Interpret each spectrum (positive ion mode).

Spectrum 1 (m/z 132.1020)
high [33-100%]: 86.097 [C5H12N+ (loss of CH2O2)] 132.102 [C6H14NO2+ precursor]
mid [8-33%]: 111.020
low [0-8%]: 87.100 89.003 90.055 [C3H8NO2+ (loss of C3H6)] 100.012 114.059 119.019 128.982
Interpretation: Tentatively Leucine, CC(C)CC(N)C(=O)O or a related isomer (C6H13NO2, [M+H]+). Likely class: Carboxylic acids and derivatives. A better scan would help confirm this. Eluted at 9.7 min.
Chance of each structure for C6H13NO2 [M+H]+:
- Leucine, CC(C)CC(N)C(=O)O, p=0.52
- Isoleucine, CCC(C)C(N)C(=O)O, p=0.06
- something else, p=0.42

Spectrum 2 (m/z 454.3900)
high [33-100%]: 454.389 [C27H52NO4+ precursor]
mid [8-33%]: 85.029 [C4H5O2+]
low [0-8%]: 86.032 95.085 121.108 135.118 144.104 157.050 325.229 395.315 [C24H43O4+ (loss of C3H9N)] 396.321 452.283 452.373
Interpretation: Tentatively the lipid CAR 20:1 (C27H52NO4, [M]+). Eluted at 9.7 min.

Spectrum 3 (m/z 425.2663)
high [33-100%]: 425.266 [C25H38NaO4+ precursor]
mid [8-33%]: 85.028 [C4H5O2+]
low [0-8%]: 111.081 [C7H11O+] 367.194 368.198 369.299 422.761 423.329
Interpretation: Best ion formula, uncertain: C25H38NaO4+. This ion alone may not settle the call. Eluted at 9.7 min.

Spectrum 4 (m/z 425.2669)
high [33-100%]: 425.266 [C25H38NaO4+ precursor]
low [0-8%]: 85.029 [C4H5O2+] 144.103 367.195 369.298 422.767
Interpretation: Best ion formula, uncertain: C25H38NaO4+. This ion alone may not settle the call. Eluted at 9.7 min.

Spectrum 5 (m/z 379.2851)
high [33-100%]: 287.238 [C20H31O+ (loss of C3H8O3)] 379.285 [C23H39O4+ precursor]
mid [8-33%]: 81.071 [C6H9+] 131.087 133.103 147.117 [C11H15+] 185.133 [C14H17+ (loss of C9H22O4)] 189.126 203.180 [C15H23+ (loss of C8H16O4)] 245.223 269.226 [C20H29+ (loss of C3H10O4)] 288.240 305.247 [C20H33O2+ (loss of C3H6O2)] 361.274 [C23H37O3+ (loss of H2O)]
Interpretation: Ion C23H39O4+, likely [M+H]+ of C23H38O4; structure open. Eluted at 9.8 min.

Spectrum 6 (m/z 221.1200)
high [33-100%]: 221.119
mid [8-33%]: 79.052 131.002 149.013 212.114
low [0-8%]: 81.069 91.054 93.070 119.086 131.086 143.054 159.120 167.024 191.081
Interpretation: No confident match or formula. Eluted at 9.8 min.

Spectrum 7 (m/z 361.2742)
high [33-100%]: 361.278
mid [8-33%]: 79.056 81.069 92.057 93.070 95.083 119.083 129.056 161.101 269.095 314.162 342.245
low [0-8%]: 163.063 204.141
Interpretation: By mass alone: 93.070 C7H9+. Eluted at 9.8 min.

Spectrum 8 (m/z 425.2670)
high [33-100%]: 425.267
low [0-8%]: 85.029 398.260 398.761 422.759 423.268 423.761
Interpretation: Ion formula C25H38NaO4+; adduct and structure open. This ion alone may not settle the call. Eluted at 9.8 min.

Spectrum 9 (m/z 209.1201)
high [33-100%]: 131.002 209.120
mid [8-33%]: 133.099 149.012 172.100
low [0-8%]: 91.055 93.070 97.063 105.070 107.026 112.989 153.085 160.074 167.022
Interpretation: Unassigned. Eluted at 9.8 min.

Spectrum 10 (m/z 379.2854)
high [33-100%]: 287.238 [C20H31O+ (loss of C3H8O3)] 379.284 [C23H39O4+ precursor]
mid [8-33%]: 119.085 [C9H11+] 131.085 [C10H11+] 133.102 [C10H13+] 147.120 175.148 [C13H19+] 185.134 [C14H17+ (loss of C9H22O4)] 189.164 [C14H21+ (loss of C9H18O4)] 203.179 [C15H23+ (loss of C8H16O4)] 269.228 [C20H29+ (loss of C3H10O4)] 288.241
low [0-8%]: 143.085 [C11H11+] 157.102 [C12H13+]
Interpretation: Ion C23H39O4+, likely [M+H]+ of C23H38O4; structure open. Eluted at 9.8 min.

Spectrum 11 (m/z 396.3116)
high [33-100%]: 203.180 [C15H23+ (loss of C8H19NO4)] 209.121 269.227 [C20H29+ (loss of C3H13NO4)] 287.236 [C20H31O+ (loss of C3H11NO3)] 343.195 379.285 [C23H39O4+ (loss of NH3)]
mid [8-33%]: 119.085 [C9H11+] 121.102 [C9H13+] 131.001 131.086 [C10H11+] 133.102 [C10H13+] 189.165 288.241 380.289
Interpretation: Tentatively the lipid MG 20:4 (C23H38O4, [M+NH4]+). Eluted at 9.8 min.

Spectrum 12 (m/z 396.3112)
high [33-100%]: 203.180 [C15H23+ (loss of C8H19NO4)] 269.227 [C20H29+ (loss of C3H13NO4)] 287.237 [C20H31O+ (loss of C3H11NO3)] 379.284 [C23H39O4+ (loss of NH3)]
mid [8-33%]: 105.070 [C8H9+] 119.085 [C9H11+] 121.099 133.102 [C10H13+] 171.117 [C13H15+] 175.149 [C13H19+] 209.119 245.224 343.197 380.288
Interpretation: Tentatively the lipid MG 20:4 (C23H38O4, [M+NH4]+). Eluted at 9.9 min.

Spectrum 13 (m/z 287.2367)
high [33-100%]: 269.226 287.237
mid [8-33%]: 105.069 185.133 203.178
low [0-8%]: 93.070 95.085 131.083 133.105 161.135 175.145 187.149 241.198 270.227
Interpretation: Ion formula C20H31O+; adduct and structure open. Eluted at 9.9 min.

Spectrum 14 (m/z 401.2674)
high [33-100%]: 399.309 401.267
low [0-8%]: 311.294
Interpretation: Best ion formula, uncertain: C23H38NaO4+. This ion alone may not settle the call. Eluted at 9.9 min.

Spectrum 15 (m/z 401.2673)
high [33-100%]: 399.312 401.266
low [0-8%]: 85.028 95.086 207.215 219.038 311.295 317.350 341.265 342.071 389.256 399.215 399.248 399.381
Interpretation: Ion formula C23H38NaO4+; adduct and structure open. This ion alone may not settle the call. Eluted at 9.9 min.

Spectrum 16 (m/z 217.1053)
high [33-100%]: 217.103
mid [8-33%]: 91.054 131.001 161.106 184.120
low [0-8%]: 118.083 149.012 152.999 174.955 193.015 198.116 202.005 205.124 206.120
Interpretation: By mass alone: 91.054 C7H7+. Commonly read as 91.054 (benzyl or tropylium), though other structures fit. Eluted at 10.0 min.

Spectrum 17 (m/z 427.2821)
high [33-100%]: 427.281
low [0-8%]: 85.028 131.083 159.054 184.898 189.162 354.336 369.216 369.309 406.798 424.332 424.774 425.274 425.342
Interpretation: Best ion formula, uncertain: C25H40NaO4+. This ion alone may not settle the call. Eluted at 10.0 min.

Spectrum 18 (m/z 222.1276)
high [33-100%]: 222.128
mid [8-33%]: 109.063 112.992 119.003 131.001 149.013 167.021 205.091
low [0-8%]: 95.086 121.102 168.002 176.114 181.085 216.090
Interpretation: By mass alone: 121.102 C9H13+. Eluted at 10.0 min.

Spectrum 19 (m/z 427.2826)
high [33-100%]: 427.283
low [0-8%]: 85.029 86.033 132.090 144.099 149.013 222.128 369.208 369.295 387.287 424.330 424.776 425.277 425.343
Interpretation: Best ion formula, uncertain: C25H40NaO4+. This ion alone may not settle the call. Eluted at 10.0 min.

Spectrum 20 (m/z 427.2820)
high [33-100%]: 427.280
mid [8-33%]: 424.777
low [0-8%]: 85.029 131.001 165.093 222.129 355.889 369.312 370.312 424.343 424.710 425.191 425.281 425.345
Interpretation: Best ion formula, uncertain: C25H40NaO4+. This ion alone may not settle the call. Eluted at 10.0 min.

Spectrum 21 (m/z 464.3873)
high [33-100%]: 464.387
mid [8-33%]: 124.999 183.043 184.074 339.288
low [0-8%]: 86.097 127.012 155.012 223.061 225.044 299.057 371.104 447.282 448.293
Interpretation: Ion C25H55NO4P+, likely [M+H]+ of C25H54NO4P; structure open. Eluted at 10.1 min.

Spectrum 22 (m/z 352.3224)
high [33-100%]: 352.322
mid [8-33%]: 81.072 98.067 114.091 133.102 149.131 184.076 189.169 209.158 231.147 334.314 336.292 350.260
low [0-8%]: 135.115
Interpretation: By mass alone: 133.102 C10H13+, 114.091 C6H12NO+. Eluted at 10.1 min.

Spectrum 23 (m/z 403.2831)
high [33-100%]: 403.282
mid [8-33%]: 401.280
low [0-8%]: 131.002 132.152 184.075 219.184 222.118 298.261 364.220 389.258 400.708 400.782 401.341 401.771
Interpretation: Best ion formula, uncertain: C23H40NaO4+. This ion alone may not settle the call. Eluted at 10.2 min.

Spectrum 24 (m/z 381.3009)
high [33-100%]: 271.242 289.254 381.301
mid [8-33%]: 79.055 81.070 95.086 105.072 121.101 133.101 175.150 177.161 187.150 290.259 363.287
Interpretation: Best ion formula, uncertain: C23H41O4+. A better scan would help confirm this. Eluted at 10.2 min.

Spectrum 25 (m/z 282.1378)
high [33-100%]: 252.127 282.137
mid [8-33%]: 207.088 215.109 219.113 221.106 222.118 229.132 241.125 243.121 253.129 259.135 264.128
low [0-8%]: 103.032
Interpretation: Precursor loses H2O to 264.128, CH2O to 252.127, C2H4O2 to 222.118. Eluted at 10.2 min.

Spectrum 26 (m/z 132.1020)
high [33-100%]: 86.096 [C5H12N+ (loss of CH2O2)] 132.102 [C6H14NO2+ precursor]
mid [8-33%]: 88.005 97.015
low [0-8%]: 86.034 86.074 87.102 88.106 111.018 117.961 119.956 126.973
Interpretation: Ion C6H14NO2+, likely [M+H]+ of C6H13NO2; structure open. Likely class: Carboxylic acids and derivatives. A better scan would help confirm this. Eluted at 10.2 min.
Chance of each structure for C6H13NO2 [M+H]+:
- Leucine, CC(C)CC(N)C(=O)O, p=0.42
- Isoleucine, CCC(C)C(N)C(=O)O, p=0.08
- something else, p=0.50

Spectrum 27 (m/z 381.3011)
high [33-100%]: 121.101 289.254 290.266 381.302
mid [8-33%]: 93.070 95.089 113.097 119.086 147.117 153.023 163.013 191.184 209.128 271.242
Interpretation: Best ion formula, uncertain: C23H41O4+. Eluted at 10.2 min.

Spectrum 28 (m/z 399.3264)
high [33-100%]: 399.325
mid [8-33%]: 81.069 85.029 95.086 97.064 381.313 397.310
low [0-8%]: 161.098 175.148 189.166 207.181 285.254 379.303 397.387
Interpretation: Best ion formula, uncertain: C27H43O2+. Eluted at 10.2 min.

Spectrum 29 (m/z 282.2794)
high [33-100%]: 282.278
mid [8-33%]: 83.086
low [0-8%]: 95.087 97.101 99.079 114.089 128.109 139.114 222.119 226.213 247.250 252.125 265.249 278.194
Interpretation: By mass alone: 97.101 C7H13+, 83.086 C6H11+. Eluted at 10.3 min.

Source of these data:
Mass spectrometer: maXis
Run details: run type: pooled QC
Study: CalTech murine model autism study
